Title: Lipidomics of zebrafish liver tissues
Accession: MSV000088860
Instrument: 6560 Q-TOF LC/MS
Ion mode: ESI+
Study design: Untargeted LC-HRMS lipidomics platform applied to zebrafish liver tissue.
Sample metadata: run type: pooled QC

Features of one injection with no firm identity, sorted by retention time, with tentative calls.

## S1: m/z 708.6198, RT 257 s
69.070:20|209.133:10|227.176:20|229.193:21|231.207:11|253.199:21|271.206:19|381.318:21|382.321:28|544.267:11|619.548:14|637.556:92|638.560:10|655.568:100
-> Likely formula C43H78O6 ([M+NH4]+, ion C43H82NO6+).
Peaks: m/z 655.568 C43H75O4+ (loss of 2 H2O + NH3); m/z 637.556 C43H73O3+ (loss of H9NO3); m/z 619.548 C43H71O2+ (loss of H11NO4); m/z 382.321 C27H42O+•; m/z 271.206 C19H27O+; m/z 229.193 C17H25+; m/z 209.133 C16H17+; m/z 69.070 C5H9+

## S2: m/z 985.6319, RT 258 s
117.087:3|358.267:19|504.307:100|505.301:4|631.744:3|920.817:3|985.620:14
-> Ion formula probably C46H96N2NaO14P2+. A better scan would help confirm this.

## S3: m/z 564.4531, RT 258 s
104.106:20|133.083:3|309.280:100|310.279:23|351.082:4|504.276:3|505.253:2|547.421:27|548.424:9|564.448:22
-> Ion formula probably C30H62NO8+. A better scan would help confirm this.
Peaks: m/z 564.448 precursor; m/z 547.421 C30H59O8+ (loss of NH3); m/z 309.280 C20H37O2+

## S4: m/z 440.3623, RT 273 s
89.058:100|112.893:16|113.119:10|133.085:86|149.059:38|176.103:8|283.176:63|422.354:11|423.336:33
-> Likely formula C22H46O7 ([M+NH4]+, ion C22H50NO7+). Class: Organooxygen compounds.
Ranked candidates for C22H46O7 [M+NH4]+: CCCCCCCCCCOCCOCCOCCOCCOCCOCCO (0.42); CCCCCCCCC(C)OCCOCCOCCOCCOCCOCCO (in silico) (0.05); CCCCCC(CCC)COCCOCCOCCOCCOCCOCCO (0.05); something else (0.48)
Peaks: m/z 283.176 C12H27O7+; m/z 149.059 C9H9O2+; m/z 133.085 C6H13O3+

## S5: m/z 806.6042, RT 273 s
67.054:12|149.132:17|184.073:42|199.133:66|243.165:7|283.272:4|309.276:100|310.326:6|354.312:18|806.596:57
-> Small ions: 149.132 C11H17+, 67.054 C5H7+.

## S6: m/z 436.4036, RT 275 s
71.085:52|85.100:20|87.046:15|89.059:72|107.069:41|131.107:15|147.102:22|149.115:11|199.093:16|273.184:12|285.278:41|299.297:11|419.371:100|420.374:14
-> Ion formula probably C24H54NO5+.
Ranked candidates for C24H50O5 [M+NH4]+: 2-[2-[2-(2-hexadecoxyethoxy)ethoxy]ethoxy]ethanol, CCCCCCCCCCCCCCCCOCCOCCOCCOCCO (0.39); something else (0.61)
Peaks: m/z 419.371 C24H51O5+ (loss of NH3); m/z 147.102 C7H15O3+; m/z 131.107 C7H15O2+; m/z 107.069 C4H11O3+; m/z 85.100 C6H13+; m/z 71.085 C5H11+

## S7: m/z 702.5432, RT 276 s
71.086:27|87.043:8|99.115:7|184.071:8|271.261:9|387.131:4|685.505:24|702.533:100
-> Small ions: 87.043 C4H7O2+, 71.086 C5H11+.

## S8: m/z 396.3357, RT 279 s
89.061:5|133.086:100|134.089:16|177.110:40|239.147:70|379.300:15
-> Ion formula probably C20H46NO6+. A better scan would help confirm this.

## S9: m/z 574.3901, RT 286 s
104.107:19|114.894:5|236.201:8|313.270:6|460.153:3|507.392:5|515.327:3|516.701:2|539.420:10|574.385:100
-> A weak lead: LPC 20:0, C28H58NO7P, [M+Na]+.

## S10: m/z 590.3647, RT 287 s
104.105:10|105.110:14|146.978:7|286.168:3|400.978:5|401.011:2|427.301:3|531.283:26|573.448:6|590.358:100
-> Ion formula probably C28H58NNaO6PS+.

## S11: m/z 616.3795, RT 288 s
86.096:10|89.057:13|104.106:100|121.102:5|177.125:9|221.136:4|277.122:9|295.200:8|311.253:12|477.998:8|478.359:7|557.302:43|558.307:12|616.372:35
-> Neutral losses: C3H9N to 557.302. Small ions: 121.102 C9H13+, 104.106 C5H14NO+, 86.096 C5H12N+. Commonly read as 104.106 (choline), though other structures fit.

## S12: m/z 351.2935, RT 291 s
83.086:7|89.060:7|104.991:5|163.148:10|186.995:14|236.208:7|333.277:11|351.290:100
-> Ion formula probably C22H39O3+. A better scan would help confirm this.
Peaks: m/z 351.290 precursor; m/z 333.277 C22H37O2+ (loss of H2O); m/z 163.148 C12H19+; m/z 83.086 C6H11+

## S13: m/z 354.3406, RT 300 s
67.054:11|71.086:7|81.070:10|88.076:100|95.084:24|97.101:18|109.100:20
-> Likely formula C22H43NO2 ([M+H]+, ion C22H44NO2+).
Ranked candidates for C22H43NO2 [M+H]+: 1-morpholin-4-yloctadecan-1-one, CCCCCCCCCCCCCCCCCC(=O)N1CCOCC1 (0.27); something else (0.73)
Peaks: m/z 109.100 C8H13+; m/z 97.101 C7H13+; m/z 88.076 C4H10NO+; m/z 81.070 C6H9+; m/z 71.086 C5H11+; m/z 67.054 C5H7+

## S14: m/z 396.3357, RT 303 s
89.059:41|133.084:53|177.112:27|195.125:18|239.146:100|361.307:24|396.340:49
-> The ion is C20H46NO6+. A better scan would help confirm this. Much of the strong signal is not assigned to this ion.

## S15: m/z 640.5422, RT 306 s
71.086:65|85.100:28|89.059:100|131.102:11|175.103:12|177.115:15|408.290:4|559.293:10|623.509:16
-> [M+NH4]+ of C34H70O9; a weak lead is CCCCCCCCCCCCCCCCCCOCCOCCOCCOCCOCCOCCOCCOCCO or something close to it.
Ranked candidates for C34H70O9 [M+NH4]+: CCCCCCCCCCCCCCCCCCOCCOCCOCCOCCOCCOCCOCCOCCO (0.65); something else (0.35)
Peaks: m/z 623.509 C34H71O9+ (loss of NH3); m/z 85.100 C6H13+; m/z 71.086 C5H11+

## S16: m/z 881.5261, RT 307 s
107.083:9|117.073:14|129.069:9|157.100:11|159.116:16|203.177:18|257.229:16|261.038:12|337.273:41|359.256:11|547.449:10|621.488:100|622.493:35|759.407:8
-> Probably PI 38:7, C47H77O13P, as [M+H]+.
Peaks: m/z 759.407 C38H64O13P+; m/z 359.256 C23H35O3+; m/z 337.273 C21H37O3+; m/z 159.116 C12H15+

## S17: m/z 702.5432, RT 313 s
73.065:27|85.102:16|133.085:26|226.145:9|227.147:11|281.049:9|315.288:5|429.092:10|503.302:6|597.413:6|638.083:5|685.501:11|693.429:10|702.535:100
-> Small ions: 85.102 C6H13+, 73.065 C4H9O+.

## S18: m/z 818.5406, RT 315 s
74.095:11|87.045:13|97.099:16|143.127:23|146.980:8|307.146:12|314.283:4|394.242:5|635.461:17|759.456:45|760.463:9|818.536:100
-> Ion formula probably C46H77NO9P+. A better scan would help confirm this.
Peaks: m/z 818.536 precursor; m/z 760.463 C43H69O9P+•; m/z 759.456 C43H68O9P+ (loss of C3H9N); m/z 314.283 C22H36N+; m/z 307.146 C17H24O3P+; m/z 146.980 C3HNO6+•; m/z 87.045 C4H7O2+

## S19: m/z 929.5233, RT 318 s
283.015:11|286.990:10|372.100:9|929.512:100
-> Probably PI 40:8, C49H79O13P, as [M+Na]+.

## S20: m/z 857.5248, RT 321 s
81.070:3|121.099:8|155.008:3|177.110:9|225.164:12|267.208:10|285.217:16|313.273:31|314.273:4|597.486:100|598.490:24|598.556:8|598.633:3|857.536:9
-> A weak lead: PI 36:5, C45H77O13P, [M+H]+.
Peaks: m/z 313.273 C19H37O3+; m/z 267.208 C13H32O3P+; m/z 225.164 C17H21+

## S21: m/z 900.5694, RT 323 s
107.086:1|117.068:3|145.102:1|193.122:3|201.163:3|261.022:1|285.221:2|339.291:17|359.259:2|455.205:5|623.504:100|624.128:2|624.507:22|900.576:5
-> Ion formula probably C47H83NO13P+. Class: Glycerophospholipids. This ion alone may not settle the call.

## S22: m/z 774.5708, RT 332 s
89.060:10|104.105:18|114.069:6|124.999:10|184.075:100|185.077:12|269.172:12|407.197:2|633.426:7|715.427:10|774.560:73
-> Likely formula C42H80NO9P ([M+H]+, ion C42H81NO9P+). Class: Glycerophospholipids. A better scan would help confirm this.
Peaks: m/z 774.560 precursor; m/z 184.075 C12H10NO+; m/z 124.999 C2H6O4P+

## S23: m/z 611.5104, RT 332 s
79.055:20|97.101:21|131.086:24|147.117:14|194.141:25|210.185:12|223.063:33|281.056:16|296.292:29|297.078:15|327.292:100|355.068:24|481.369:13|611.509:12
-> Ion formula probably C40H67O4+. A better scan would help confirm this.

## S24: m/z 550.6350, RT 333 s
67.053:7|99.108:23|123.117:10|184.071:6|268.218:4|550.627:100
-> Ion formula probably C38H80N+.

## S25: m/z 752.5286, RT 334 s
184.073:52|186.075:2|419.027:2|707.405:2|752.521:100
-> Likely formula C42H74NO8P ([M+H]+, ion C42H75NO8P+). Class: Glycerophospholipids.
Peaks: m/z 752.521 precursor; m/z 184.073 C5H15NO4P+

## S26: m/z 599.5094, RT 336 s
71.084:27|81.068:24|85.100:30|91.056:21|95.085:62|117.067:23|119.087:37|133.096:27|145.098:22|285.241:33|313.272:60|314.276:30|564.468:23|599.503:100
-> Ion formula probably C39H67O4+.

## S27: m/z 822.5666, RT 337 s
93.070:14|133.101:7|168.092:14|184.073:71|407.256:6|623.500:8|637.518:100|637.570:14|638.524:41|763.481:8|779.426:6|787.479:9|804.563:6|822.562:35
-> Probably PC 36:3;O, C44H82NO9P, as [M+Na]+. This ion alone may not settle the call.
Peaks: m/z 822.562 precursor; m/z 133.101 C10H13+; m/z 93.070 C7H9+

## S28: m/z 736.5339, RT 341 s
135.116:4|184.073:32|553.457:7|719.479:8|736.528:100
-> Probably PC O-34:6, C42H74NO7P, as [M+H]+.
Peaks: m/z 736.528 precursor; m/z 184.073 C5H15NO4P+

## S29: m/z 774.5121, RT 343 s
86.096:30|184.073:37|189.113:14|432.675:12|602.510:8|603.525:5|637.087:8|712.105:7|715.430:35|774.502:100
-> Probably PC 36:7;O, C44H74NO9P, as [M+H-H2O]+.
Peaks: m/z 774.502 precursor; m/z 715.430 C41H64O8P+ (loss of C3H9N); m/z 189.113 C9H17O4+; m/z 184.073 C5H15NO4P+; m/z 86.096 C5H12N+
